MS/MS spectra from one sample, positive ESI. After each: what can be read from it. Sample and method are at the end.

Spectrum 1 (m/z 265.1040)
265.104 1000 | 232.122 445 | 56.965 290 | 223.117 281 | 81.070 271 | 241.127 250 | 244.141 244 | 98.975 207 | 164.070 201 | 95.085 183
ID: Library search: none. No confident formula. By mass alone: 95.085 C7H11+, 81.070 C6H9+. Retention time: 279 s.

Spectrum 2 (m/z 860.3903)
89.060 1000 <C4H9O2+> | 133.086 620 | 473.144 595 <C24H25O10+> | 429.119 417 <C22H21O9+> | 193.050 291 <C10H9O4+> | 149.023 275 <C8H5O3+> | 81.034 257 <C5H5O+> | 79.054 198 <C6H7+> | 87.044 134 <C4H7O2+> | 131.086 129 <C10H11+>
ID: Likely formula C40H58O19 ([M+NH4]+, ion C40H62NO19+). A better scan would help confirm this. (p = 0.73). Retention time: 280 s.

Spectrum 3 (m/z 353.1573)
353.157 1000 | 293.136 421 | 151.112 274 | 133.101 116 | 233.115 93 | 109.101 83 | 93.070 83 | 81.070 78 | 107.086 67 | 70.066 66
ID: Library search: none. No confident formula. Mass differences fit C2H4O2 to 293.136. By mass alone: 151.112 C10H15O+, 109.101 C8H13+, 107.086 C8H11+, 93.070 C7H9+, 81.070 C6H9+, 70.066 C4H8N+. Often a marker: 70.066 (proline immonium); isomers are possible. Retention time: 279 s.

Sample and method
Species: Homo sapiens
Acquired on: Q Exactive
Study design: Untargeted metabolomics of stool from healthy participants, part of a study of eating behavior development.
Material: stool
Extract: ethanol-water (9:1)
Method: C18 RP-UHPLC, Q Exactive, positive mode
Clinical group: healthy
Project: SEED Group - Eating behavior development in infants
Tags: Metabolomics
Accession: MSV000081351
